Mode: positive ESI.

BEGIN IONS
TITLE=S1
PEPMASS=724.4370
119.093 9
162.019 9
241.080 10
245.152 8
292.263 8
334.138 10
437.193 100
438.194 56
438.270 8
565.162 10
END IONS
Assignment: Formula candidates: C35H67NO12P+ (score 0.16, explains 71%). Retention time: 372 s.

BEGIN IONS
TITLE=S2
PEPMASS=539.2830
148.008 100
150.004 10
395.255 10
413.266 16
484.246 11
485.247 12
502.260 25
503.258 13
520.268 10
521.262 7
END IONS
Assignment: Best ion formula, uncertain: C26H45NNaO7S+. What was isolated is the M+1 isotope of that ion. Retention time: 263 s.

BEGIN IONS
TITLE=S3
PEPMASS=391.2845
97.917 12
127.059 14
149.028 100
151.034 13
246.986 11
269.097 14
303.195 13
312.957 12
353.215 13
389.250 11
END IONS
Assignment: Best ion formula, uncertain: C24H39O4+. Much of the strong signal is not assigned to this ion. Retention time: 361 s.

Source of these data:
Source: Mus musculus
Instrument: maXis
Sample: health: healthy; method: extraction ethanol-water (9:1); C18 positive ESI; sex: female; genotype: germ free; extract: ethanol-water (9:1)
Study: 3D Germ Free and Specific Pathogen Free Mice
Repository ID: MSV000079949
